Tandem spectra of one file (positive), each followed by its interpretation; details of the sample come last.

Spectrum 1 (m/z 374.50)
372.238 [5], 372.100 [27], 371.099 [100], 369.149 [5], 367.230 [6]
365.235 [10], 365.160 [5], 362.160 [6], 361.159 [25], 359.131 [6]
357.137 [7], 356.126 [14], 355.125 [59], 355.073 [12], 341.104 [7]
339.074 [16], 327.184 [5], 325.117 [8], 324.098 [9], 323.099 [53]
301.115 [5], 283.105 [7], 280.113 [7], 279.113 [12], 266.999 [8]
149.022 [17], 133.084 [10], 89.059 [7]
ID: Reads as siloxane background ion. This scan alone may not settle the call. Eluted at 10.4 min.

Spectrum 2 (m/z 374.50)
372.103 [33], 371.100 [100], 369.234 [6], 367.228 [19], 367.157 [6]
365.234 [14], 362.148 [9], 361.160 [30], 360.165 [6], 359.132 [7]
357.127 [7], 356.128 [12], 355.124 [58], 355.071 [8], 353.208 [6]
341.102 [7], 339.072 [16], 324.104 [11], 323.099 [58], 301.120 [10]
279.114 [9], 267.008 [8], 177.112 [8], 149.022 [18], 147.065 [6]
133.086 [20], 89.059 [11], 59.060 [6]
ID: Reads as siloxane background ion. This scan alone may not settle the call. Eluted at 10.5 min.

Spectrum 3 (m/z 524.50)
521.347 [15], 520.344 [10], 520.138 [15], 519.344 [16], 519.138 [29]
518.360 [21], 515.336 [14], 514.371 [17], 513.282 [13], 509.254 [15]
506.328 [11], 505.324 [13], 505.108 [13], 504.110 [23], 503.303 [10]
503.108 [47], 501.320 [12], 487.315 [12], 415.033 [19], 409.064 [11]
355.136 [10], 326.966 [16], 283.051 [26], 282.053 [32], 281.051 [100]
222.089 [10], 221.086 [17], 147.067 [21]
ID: Reads as siloxane background ion. This scan alone may not settle the call. Eluted at 10.5 min.

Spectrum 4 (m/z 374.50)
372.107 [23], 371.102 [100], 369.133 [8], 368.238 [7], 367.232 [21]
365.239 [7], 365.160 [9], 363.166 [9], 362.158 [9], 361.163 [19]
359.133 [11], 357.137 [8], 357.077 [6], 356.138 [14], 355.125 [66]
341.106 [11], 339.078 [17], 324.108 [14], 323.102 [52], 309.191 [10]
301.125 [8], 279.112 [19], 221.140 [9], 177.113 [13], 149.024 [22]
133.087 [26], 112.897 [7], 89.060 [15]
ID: Reads as siloxane background ion. This scan alone may not settle the call. Eluted at 10.5 min.

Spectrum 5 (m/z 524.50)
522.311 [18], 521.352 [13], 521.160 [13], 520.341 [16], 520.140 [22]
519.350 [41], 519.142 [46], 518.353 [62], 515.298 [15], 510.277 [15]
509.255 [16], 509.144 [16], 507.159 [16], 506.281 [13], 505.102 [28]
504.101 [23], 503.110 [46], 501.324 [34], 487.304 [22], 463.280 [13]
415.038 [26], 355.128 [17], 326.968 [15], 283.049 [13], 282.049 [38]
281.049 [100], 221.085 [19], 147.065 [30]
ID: Reads as siloxane background ion. This scan alone may not settle the call. Eluted at 10.5 min.

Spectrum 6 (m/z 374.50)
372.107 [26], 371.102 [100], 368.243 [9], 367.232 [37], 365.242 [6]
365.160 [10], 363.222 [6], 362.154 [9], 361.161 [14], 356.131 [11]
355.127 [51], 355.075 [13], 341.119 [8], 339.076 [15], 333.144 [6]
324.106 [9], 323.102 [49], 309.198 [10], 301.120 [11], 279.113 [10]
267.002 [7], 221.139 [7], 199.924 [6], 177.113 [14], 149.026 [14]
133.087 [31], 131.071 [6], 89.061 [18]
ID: Reads as siloxane background ion. This scan alone may not settle the call. Eluted at 10.5 min.

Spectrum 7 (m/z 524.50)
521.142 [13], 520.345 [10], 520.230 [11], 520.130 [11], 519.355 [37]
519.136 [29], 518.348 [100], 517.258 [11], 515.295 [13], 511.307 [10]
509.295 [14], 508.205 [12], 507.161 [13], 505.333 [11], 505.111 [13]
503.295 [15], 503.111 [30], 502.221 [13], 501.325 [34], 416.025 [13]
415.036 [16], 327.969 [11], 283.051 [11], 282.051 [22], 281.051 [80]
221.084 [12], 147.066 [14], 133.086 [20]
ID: Reads as siloxane background ion. This scan alone may not settle the call. Eluted at 10.5 min.

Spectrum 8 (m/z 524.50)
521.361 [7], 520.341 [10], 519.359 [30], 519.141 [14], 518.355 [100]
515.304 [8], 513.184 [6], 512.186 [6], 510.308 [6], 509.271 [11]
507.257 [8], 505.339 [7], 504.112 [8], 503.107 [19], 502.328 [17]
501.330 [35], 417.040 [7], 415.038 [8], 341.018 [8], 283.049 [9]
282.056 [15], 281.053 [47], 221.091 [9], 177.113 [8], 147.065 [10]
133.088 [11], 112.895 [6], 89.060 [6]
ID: Reads as siloxane background ion. This scan alone may not settle the call. Eluted at 10.5 min.

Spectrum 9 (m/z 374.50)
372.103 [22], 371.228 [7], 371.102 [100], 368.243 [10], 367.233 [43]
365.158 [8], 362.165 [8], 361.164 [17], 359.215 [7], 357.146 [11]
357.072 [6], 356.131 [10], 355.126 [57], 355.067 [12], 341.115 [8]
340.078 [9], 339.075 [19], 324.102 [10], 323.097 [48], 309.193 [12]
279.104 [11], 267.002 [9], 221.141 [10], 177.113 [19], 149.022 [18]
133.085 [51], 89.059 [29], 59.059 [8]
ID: Reads as siloxane background ion. This scan alone may not settle the call. Eluted at 10.5 min.

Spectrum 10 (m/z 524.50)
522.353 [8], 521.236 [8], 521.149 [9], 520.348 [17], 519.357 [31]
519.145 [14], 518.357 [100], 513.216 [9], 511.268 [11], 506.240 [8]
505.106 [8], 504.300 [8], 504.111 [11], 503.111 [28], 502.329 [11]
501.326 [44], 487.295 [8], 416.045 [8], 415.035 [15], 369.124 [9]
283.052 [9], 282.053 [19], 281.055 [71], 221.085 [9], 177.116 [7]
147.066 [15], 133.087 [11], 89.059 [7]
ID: Reads as siloxane background ion. This scan alone may not settle the call. Eluted at 10.5 min.

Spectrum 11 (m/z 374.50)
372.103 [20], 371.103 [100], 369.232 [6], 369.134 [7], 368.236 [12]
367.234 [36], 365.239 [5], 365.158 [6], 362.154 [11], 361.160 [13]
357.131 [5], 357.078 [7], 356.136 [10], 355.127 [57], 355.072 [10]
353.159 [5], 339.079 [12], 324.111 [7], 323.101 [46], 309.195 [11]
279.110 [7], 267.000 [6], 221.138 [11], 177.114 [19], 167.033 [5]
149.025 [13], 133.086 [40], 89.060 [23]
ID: Reads as siloxane background ion. This scan alone may not settle the call. Eluted at 10.5 min.

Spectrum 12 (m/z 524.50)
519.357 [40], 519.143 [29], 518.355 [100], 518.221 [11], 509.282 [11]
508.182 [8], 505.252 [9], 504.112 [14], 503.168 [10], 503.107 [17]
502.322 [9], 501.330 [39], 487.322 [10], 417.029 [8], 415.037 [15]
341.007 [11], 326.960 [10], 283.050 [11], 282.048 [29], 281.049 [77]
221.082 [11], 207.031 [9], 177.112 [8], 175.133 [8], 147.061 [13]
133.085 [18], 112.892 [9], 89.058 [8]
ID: Reads as siloxane background ion. This scan alone may not settle the call. Eluted at 10.5 min.

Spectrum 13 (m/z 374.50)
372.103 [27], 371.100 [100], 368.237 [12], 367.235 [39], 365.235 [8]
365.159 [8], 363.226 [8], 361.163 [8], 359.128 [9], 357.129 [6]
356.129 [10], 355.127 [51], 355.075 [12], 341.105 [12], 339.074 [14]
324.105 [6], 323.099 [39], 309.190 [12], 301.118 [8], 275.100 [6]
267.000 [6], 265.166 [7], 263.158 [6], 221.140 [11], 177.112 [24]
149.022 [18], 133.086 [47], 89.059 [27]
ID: Reads as siloxane background ion. This scan alone may not settle the call. Eluted at 10.5 min.

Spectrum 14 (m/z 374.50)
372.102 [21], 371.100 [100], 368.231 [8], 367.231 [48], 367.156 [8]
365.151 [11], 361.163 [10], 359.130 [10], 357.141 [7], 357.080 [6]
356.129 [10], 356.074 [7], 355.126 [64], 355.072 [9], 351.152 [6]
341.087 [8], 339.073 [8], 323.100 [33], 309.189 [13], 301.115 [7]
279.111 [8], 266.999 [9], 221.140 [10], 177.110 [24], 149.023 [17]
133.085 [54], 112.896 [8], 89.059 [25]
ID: Reads as siloxane background ion. This scan alone may not settle the call. Eluted at 10.5 min.

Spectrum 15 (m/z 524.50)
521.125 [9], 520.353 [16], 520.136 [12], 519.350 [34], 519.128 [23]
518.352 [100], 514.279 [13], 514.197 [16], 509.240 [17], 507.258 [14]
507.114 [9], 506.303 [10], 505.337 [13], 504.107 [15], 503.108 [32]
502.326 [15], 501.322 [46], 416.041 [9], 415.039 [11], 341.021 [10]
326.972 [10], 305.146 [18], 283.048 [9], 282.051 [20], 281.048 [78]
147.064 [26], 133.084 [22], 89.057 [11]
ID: Reads as siloxane background ion. This scan alone may not settle the call. Eluted at 10.5 min.

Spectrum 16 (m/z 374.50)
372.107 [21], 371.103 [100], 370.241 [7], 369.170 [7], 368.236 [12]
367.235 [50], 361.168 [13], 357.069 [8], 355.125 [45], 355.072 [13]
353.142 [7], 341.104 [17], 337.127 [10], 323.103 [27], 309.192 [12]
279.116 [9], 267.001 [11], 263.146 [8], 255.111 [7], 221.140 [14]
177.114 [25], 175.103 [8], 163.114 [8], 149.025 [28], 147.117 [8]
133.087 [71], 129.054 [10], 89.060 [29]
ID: Reads as siloxane background ion. This scan alone may not settle the call. Eluted at 10.5 min.

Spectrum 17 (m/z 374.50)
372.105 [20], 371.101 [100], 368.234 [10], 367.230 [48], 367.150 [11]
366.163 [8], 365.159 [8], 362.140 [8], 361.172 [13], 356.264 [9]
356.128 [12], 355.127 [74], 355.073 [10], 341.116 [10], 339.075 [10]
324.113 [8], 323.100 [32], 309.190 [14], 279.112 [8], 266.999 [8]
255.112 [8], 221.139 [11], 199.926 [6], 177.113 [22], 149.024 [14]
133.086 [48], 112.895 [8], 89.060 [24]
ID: Reads as siloxane background ion. This scan alone may not settle the call. Eluted at 10.6 min.

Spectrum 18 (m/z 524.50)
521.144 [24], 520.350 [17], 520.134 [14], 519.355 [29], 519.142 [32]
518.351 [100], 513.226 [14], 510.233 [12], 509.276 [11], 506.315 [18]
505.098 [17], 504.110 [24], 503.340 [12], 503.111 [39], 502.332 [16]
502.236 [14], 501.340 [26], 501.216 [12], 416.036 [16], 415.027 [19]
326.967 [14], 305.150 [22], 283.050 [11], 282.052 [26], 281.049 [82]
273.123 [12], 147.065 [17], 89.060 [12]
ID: Reads as siloxane background ion. This scan alone may not settle the call. Eluted at 10.6 min.

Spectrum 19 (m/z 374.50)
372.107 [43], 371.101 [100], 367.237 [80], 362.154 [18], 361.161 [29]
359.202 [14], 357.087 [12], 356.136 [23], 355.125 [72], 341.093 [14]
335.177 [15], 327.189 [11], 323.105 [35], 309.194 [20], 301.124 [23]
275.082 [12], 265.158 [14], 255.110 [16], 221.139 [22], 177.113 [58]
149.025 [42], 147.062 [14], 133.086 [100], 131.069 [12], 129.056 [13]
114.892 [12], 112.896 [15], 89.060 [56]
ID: Reads as siloxane background ion. This scan alone may not settle the call. Eluted at 10.6 min.

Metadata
Sample origin: Homo sapiens
Acquired on: TripleTOF 5600+
Sample: method: SWATH positive mode; clinical group: NASH without carcinoma; material: serum
Study: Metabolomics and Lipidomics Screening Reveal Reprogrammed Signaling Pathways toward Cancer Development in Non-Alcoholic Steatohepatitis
